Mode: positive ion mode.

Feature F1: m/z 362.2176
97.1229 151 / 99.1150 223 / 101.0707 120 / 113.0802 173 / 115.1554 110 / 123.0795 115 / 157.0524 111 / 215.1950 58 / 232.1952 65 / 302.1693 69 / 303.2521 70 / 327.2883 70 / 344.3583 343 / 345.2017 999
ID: Ion formula C17H32NO7+; adduct and structure open. A better scan would help confirm this. Much of the strong signal is not assigned to this ion. Observed at 3.5 min.

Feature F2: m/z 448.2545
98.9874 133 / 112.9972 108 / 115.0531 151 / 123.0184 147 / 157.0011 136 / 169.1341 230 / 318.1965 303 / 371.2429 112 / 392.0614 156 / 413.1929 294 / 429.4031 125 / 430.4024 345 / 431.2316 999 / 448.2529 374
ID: Fragments with one fitting formula: 169.1341 C9H17N2O+, 123.0184 C5H3N2O2+. Formula: undetermined. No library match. Observed at 3.8 min.

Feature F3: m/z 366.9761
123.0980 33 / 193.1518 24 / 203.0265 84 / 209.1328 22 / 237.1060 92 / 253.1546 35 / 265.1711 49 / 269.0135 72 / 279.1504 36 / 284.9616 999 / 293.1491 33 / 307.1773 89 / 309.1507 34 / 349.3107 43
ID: Probably not a sample metabolite as such: salt cluster ion, C6H12O10PNa4+. A better scan would help confirm this. Observed at 2.7 min.

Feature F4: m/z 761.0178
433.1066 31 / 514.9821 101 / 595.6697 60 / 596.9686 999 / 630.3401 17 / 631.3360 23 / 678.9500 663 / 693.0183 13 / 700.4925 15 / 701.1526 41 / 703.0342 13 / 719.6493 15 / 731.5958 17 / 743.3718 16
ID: Probably not a sample metabolite as such: salt cluster ion, C18H27O18Na10+. A better scan would help confirm this. Observed at 2.8 min.

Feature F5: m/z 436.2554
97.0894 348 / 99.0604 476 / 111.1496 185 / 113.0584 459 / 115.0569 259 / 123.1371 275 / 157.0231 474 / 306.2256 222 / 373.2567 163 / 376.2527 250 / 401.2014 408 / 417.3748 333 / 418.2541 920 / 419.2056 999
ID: Ion formula probably C20H38NO9+. A better scan would help confirm this. Observed at 3.4 min.

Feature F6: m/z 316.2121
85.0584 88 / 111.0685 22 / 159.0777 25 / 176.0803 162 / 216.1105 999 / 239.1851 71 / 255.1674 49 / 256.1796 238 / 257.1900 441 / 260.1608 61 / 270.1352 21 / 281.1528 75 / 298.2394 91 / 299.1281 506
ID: Ion formula probably C16H30NO5+. A better scan would help confirm this. Observed at 3.2 min.

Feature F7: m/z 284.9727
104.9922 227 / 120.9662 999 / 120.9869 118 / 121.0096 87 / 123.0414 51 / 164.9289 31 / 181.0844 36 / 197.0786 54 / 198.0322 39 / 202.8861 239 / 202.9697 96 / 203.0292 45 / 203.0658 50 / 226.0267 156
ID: Reads as inorganic or metal-containing ion. Observed at 2.7 min.

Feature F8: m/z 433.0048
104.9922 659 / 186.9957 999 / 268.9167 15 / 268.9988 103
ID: Probably not a sample metabolite as such: salt cluster ion, C10H15O10Na6+. Observed at 2.6 min.

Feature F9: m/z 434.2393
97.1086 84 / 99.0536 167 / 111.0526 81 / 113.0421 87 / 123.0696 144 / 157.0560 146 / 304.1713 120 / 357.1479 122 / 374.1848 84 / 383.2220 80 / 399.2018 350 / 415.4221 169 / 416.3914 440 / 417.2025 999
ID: Ion formula probably C20H36NO9+. A better scan would help confirm this. Observed at 3.7 min.

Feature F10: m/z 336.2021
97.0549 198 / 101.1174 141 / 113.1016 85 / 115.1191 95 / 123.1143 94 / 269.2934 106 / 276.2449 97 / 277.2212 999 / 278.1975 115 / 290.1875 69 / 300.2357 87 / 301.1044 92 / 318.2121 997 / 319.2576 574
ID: Ion formula probably C15H30NO7+. Another ion of the same compound would help confirm this. Much of the strong signal is not assigned to this ion. Observed at 3.2 min.

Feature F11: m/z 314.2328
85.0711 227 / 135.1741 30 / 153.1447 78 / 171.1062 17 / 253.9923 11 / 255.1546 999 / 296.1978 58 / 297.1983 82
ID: Ion formula C17H32NO4+; adduct and structure open. A better scan would help confirm this. Observed at 3.2 min.

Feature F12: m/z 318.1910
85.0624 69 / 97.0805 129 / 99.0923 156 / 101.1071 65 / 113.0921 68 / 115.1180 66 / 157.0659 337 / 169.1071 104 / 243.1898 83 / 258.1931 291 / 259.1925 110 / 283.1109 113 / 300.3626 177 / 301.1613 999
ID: Ion formula probably C15H28NO6+. A better scan would help confirm this. Observed at 3.5 min.

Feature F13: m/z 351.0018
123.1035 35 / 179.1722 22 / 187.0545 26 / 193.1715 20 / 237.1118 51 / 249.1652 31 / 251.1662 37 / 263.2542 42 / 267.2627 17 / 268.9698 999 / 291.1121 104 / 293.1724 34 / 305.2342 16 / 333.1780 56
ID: Probably not a sample metabolite as such: salt cluster ion, C8H12O8Na5+. A better scan would help confirm this. Observed at 2.6 min.

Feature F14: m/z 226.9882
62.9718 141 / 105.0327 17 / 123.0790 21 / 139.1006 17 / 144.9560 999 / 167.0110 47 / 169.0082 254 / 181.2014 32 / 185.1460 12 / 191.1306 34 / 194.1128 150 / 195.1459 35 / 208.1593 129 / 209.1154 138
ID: Reads as inorganic or metal-containing ion. A better scan would help confirm this. Observed at 2.7 min.

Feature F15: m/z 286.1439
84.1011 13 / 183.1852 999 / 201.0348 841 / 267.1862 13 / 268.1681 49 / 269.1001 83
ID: Ion formula probably C17H20NO3+. A better scan would help confirm this. Much of the strong signal is not assigned to this ion. Observed at 3.8 min.

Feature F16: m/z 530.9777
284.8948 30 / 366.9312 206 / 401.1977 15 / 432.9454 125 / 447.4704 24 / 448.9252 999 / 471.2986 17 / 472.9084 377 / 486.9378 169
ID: Reads as inorganic or metal-containing ion. Observed at 2.7 min.

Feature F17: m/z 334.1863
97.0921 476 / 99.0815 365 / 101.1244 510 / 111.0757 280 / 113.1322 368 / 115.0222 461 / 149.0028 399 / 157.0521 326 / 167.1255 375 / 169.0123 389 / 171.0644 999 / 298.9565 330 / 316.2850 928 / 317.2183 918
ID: Ion formula C15H28NO7+; adduct and structure open. A better scan would help confirm this. Observed at 3.1 min.

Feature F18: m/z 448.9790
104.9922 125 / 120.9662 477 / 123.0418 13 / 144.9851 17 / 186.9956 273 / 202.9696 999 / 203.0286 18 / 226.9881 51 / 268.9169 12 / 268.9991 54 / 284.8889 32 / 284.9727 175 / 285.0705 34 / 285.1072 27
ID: Reads as inorganic or metal-containing ion. Observed at 2.7 min.

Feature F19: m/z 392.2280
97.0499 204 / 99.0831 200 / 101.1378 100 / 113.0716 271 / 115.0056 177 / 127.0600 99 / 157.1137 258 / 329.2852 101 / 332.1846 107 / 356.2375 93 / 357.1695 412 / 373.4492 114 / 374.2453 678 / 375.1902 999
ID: Fragments with one fitting formula: 113.0716 C5H9N2O+. Formula: undetermined. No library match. Observed at 3.5 min.

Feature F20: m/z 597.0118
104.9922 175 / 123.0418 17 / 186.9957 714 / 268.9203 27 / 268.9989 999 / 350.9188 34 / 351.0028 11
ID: Probably not a sample metabolite as such: salt cluster ion, C14H21O14Na8+. Observed at 2.6 min.

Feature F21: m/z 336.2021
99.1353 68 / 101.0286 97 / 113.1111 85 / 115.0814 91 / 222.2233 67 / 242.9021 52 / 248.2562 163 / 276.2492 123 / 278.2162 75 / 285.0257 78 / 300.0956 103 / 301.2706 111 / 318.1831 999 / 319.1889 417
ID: Ion formula probably C15H30NO7+. Another ion of the same compound would help confirm this. Observed at 3.7 min.

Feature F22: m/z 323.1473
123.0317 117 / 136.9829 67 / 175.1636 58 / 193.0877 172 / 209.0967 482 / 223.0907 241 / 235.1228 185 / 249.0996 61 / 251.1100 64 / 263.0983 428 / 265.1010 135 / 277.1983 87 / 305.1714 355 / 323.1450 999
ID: Ion formula probably C15H24NaO6+. A better scan would help confirm this. Much of the strong signal is not assigned to this ion. Observed at 2.8 min.

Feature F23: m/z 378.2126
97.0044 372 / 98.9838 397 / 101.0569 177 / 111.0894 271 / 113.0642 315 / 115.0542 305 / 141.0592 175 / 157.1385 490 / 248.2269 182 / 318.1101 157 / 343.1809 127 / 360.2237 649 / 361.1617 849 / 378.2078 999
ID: Fragments with one fitting formula: 115.0542 C9H7+. Formula: undetermined. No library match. Observed at 3.1 min.

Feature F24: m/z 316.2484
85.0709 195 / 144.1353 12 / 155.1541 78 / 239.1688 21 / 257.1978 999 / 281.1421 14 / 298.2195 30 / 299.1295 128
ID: Ion formula probably C17H34NO4+. A better scan would help confirm this. Observed at 3.4 min.

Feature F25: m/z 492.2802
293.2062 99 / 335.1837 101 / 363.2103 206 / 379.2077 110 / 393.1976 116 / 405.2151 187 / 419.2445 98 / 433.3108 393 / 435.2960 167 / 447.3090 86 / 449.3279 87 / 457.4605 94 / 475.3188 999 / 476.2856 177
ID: Ion formula C23H42NO10+; adduct and structure open. A better scan would help confirm this. Observed at 3.6 min.

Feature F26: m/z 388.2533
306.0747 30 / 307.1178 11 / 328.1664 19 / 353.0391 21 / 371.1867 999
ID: Ion formula C16H38NO9+; adduct and structure open. A better scan would help confirm this. Much of the strong signal is not assigned to this ion. Observed at 2.5 min.

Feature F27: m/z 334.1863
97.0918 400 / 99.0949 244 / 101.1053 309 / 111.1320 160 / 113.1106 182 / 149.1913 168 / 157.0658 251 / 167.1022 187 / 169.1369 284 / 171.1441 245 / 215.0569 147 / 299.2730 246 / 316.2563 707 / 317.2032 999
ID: Ion formula C15H28NO7+; adduct and structure open. A better scan would help confirm this. Much of the strong signal is not assigned to this ion. Observed at 3.5 min.

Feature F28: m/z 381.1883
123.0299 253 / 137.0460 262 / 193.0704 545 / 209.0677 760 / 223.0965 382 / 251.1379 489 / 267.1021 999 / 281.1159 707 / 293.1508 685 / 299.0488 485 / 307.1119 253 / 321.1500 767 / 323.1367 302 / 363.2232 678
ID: Ion formula probably C18H30NaO7+. A better scan would help confirm this. Observed at 2.9 min.

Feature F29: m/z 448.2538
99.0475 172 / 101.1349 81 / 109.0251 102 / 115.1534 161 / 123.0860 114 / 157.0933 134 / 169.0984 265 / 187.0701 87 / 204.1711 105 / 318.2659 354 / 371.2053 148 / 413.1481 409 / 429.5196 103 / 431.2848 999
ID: Ion formula probably C21H38NO9+. A better scan would help confirm this. Much of the strong signal is not assigned to this ion. Observed at 3.2 min.

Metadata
Source: Homo sapiens
Instrument: LTQ Velos ETD
Study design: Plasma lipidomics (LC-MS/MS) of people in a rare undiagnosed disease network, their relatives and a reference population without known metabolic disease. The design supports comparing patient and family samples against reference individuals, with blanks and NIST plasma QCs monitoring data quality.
Material: blood plasma
Clinical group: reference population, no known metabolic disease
Method: LC-MS/MS lipidomics positive mode
Project: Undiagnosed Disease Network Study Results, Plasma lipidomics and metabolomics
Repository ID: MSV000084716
